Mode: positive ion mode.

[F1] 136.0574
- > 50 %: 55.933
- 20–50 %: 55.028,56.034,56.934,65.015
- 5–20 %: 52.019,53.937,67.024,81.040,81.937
Low-mass fragments fit 55.028 C2H3N2+. No formula scored well. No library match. Eluted at 0.5 min.

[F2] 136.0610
- > 50 %: 65.013 [C3HN2+ (C2H5N3 lost)]
- 5–20 %: 51.009,51.019,53.012 [C2HN2+ (C3H5N3 lost)],55.934,55.956,57.043,67.033,77.015,80.055
The ion is C5H6N5+. A better scan would help confirm this. Eluted at 0.5 min.

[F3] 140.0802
- > 50 %: 54.033 [C3H4N+ (C3H6N2O lost)]
- 5–20 %: 53.003 [C3HO+ (C3H9N3 lost)],55.027,55.040,58.063,67.015,130.067
Likely formula C6H9N3O ([M+H]+, ion C6H10N3O+). A better scan would help confirm this. Eluted at 0.5 min.

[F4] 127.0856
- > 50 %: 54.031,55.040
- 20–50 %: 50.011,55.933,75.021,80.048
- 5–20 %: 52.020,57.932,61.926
Likely formula C6H10N2O ([M+H]+, ion C6H11N2O+). Much of the strong signal is not assigned to this ion. Eluted at 0.6 min.

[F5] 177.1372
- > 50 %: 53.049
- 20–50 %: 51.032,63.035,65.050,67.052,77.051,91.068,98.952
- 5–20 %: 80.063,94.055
The ion is C11H17N2+. A better scan would help confirm this. Much of the strong signal is not assigned to this ion. Eluted at 0.7 min.

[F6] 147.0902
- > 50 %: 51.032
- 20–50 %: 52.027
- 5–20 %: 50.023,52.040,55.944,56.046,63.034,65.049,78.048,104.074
The ion is C9H11N2+. A better scan would help confirm this. Much of the strong signal is not assigned to this ion. Eluted at 0.7 min.

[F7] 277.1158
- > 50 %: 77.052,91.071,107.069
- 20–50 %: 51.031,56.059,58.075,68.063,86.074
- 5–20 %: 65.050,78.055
The ion is C14H17N2O4+. A better scan would help confirm this. Much of the strong signal is not assigned to this ion. Eluted at 0.8 min.

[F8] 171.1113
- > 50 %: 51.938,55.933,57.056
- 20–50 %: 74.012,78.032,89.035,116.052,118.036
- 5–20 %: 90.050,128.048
Tentative composition C8H15N2O2+. A better scan would help confirm this. Much of the strong signal is not assigned to this ion. Eluted at 0.8 min.

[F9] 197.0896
- > 50 %: 68.048 [C4H6N+]
- 20–50 %: 51.023 [C4H3+],57.045 [C2H5N2+],58.065 [C3H8N+]
- 5–20 %: 51.939,56.941,78.032 [C5H4N+],79.053 [C6H7+],84.987,156.050
The ion is C9H13N2O3+. A better scan would help confirm this. Eluted at 0.9 min.

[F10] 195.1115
- > 50 %: 70.064 [C4H8N+]
- 20–50 %: 68.048 [C4H6N+]
- 5–20 %: 56.011 [C2H2NO+],66.032 [C4H4N+],69.057,70.027,71.068,80.048 [C5H6N+]
- ≤ 5 %: 55.017 [C3H3O+],55.936
Likely O=C1C2CCCN2C(=O)C2CCCN12 or a close isomer (C10H14N2O2, [M+H]+). Eluted at 0.9 min.
Possible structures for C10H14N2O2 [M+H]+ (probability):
  0.71 O=C1C2CCCN2C(=O)C2CCCN12
  0.05 C=CCC1NC(=O)C2CCCN2C1=O
  0.24 other

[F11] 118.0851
- > 50 %: 51.023 [C4H3+ (CH9NO2 lost)],58.065 [C3H8N+ (C2H4O2 lost)]
- 20–50 %: 63.021
- 5–20 %: 52.015,52.027,53.995,56.047,62.014,63.941,65.924
The ion is C5H12NO2+. A better scan would help confirm this. Eluted at 0.9 min.

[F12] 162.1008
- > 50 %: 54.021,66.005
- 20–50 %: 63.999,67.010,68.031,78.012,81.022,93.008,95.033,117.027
Tentative composition C9H12N3+. A better scan would help confirm this. Much of the strong signal is not assigned to this ion. Eluted at 1.0 min.

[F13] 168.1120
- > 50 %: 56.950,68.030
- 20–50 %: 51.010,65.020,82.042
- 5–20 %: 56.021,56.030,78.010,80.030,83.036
Tentative composition C8H14N3O+. A better scan would help confirm this. Much of the strong signal is not assigned to this ion. Eluted at 1.0 min.

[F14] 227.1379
- > 50 %: 68.049 [C4H6N+]
- 20–50 %: 58.065 [C3H8N+],86.059 [C4H8NO+]
- 5–20 %: 53.038 [C4H5+],55.016,59.070,69.051,70.064 [C4H8N+],72.049
- ≤ 5 %: 78.035 [C5H4N+]
Tentatively cyclo(L-Leu-L-4-Hyp), CC(C)CC1NC(=O)C2CC(O)CN2C1=O or a related isomer (C11H18N2O3, [M+H]+). Class: Carboxylic acids and derivatives. Eluted at 1.0 min.
Possible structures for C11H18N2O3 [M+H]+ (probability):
  0.22 cyclo(L-Leu-L-4-Hyp), CC(C)CC1NC(=O)C2CC(O)CN2C1=O
  0.06 CC(C)CC1NC(=O)C2C(O)CCN2C1=O
  0.04 CCC(C)C1NC(=O)C2CC(O)CN2C1=O
  0.04 CCC(C)C1NC(=O)C2C(O)CCN2C1=O
  0.64 other

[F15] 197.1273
- > 50 %: 70.065 [C4H8N+]
- 20–50 %: 68.049 [C4H6N+]
- 5–20 %: 51.022 [C4H3+],53.037 [C4H5+],55.052,56.013 [C2H2NO+],64.968,67.041,69.052,97.038 [C4H5N2O+]
Likely formula C10H16N2O2 ([M+H]+, ion C10H17N2O2+). Eluted at 1.0 min.

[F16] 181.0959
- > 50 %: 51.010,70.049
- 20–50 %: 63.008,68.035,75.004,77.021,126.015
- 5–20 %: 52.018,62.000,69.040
Tentative composition C9H13N2O2+. Another ion of the same compound would help confirm this. Much of the strong signal is not assigned to this ion. Eluted at 1.1 min.

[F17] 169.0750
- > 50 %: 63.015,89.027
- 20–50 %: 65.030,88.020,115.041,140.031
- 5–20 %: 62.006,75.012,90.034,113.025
The ion is C11H9N2+. A better scan would help confirm this. Much of the strong signal is not assigned to this ion. Eluted at 1.1 min.

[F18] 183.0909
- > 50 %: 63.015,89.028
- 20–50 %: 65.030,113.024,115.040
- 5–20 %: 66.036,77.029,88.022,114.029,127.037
Tentative composition C12H11N2+. A better scan would help confirm this. Much of the strong signal is not assigned to this ion. Eluted at 1.2 min.

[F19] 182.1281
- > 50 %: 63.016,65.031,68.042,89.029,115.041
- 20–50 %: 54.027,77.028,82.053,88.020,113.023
Tentative composition C9H16N3O+. A better scan would help confirm this. Much of the strong signal is not assigned to this ion. Eluted at 1.2 min.

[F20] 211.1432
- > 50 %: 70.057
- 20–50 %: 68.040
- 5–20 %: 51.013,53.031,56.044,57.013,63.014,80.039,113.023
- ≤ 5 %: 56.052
Tentative composition C11H19N2O2+. A better scan would help confirm this. Much of the strong signal is not assigned to this ion. Eluted at 1.2 min.

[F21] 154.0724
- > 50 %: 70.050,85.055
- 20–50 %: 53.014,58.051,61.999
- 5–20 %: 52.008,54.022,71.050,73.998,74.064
Tentative composition C5H8N5O+. Another ion of the same compound would help confirm this. Much of the strong signal is not assigned to this ion. Eluted at 1.3 min.

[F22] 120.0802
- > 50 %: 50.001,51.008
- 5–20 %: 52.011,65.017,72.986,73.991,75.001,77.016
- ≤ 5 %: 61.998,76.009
Tentative composition C8H10N+. A better scan would help confirm this. Much of the strong signal is not assigned to this ion. Eluted at 1.3 min.

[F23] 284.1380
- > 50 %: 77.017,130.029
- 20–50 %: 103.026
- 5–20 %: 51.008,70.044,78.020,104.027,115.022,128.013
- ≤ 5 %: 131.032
The ion is C16H18N3O2+. A better scan would help confirm this. Much of the strong signal is not assigned to this ion. Eluted at 1.3 min.

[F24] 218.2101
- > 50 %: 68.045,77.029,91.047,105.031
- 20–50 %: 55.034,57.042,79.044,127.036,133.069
Tentative composition C12H28NO2+. A better scan would help confirm this. Much of the strong signal is not assigned to this ion. Eluted at 1.4 min.

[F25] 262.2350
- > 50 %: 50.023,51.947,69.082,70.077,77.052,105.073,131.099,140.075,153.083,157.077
The ion is C14H32NO3+. A better scan would help confirm this. Much of the strong signal is not assigned to this ion. Eluted at 1.4 min.

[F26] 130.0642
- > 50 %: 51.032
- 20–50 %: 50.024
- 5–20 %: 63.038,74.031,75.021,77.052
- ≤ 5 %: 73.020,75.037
The ion is C9H8N+. A better scan would help confirm this. Much of the strong signal is not assigned to this ion. Eluted at 1.4 min.

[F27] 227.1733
- > 50 %: 77.037 [C6H5+]
- 20–50 %: 91.053 [C7H7+]
- 5–20 %: 51.021 [C4H3+],66.046,68.996 [C3HO2+],89.038 [C7H5+],103.058,104.049 [C7H6N+],117.057,117.067
Tentative composition C12H23N2O2+. A better scan would help confirm this. Eluted at 1.5 min.
Possible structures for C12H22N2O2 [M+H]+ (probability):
  0.27 1-N,2-N-bis(prop-2-enoxy)cyclohexane-1,2-diamine, C=CCONC1CCCCC1NOCC=C
  0.03 1-(2-aminoethylamino)-2-cyclooct-2-yn-1-yloxyethanol, NCCNC(O)COC1C#CCCCCC1
  0.70 other

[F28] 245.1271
- > 50 %: 54.033 [C3H4N+],77.037 [C6H5+],81.043 [C4H5N2+]
- 20–50 %: 53.039 [C4H5+],65.038 [C5H5+],70.065 [C4H8N+],80.047,91.051 [C2H7N2O2+],103.053 [C8H7+],107.055
Tentative composition C14H17N2O2+. Eluted at 1.5 min.

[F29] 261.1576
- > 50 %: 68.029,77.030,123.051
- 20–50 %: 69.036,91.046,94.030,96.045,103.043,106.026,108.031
Tentative composition C15H21N2O2+. A better scan would help confirm this. Much of the strong signal is not assigned to this ion. Eluted at 1.5 min.

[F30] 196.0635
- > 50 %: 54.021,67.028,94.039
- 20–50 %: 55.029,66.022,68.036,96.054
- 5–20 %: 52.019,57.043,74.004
Low-mass fragments fit 67.028 C3H3N2+, 57.043 C2H5N2+, 55.029 C2H3N2+, 52.019 C3H2N+. Ranked ion formulas (unconfirmed): C9H11ClN3+ 0.14. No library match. Eluted at 1.5 min.

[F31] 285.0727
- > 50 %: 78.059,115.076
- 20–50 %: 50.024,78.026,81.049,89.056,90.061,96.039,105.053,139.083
The ion is C16H13O5+. A better scan would help confirm this. Much of the strong signal is not assigned to this ion. Eluted at 1.5 min.

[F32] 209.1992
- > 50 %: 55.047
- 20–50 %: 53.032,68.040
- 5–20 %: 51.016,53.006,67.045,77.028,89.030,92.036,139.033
Tentative composition C13H25N2+. A better scan would help confirm this. Much of the strong signal is not assigned to this ion. Eluted at 1.6 min.

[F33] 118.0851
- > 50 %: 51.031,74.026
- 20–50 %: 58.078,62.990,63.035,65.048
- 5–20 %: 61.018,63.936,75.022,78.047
The ion is C5H12NO2+. Eluted at 1.7 min.

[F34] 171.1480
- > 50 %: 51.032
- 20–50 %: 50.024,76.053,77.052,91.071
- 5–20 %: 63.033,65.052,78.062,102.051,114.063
Tentative composition C9H19N2O+. A better scan would help confirm this. Much of the strong signal is not assigned to this ion. Eluted at 1.7 min.

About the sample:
Organism or sample type: Antarctic bacteria
MS platform: Agilent QTOF
Data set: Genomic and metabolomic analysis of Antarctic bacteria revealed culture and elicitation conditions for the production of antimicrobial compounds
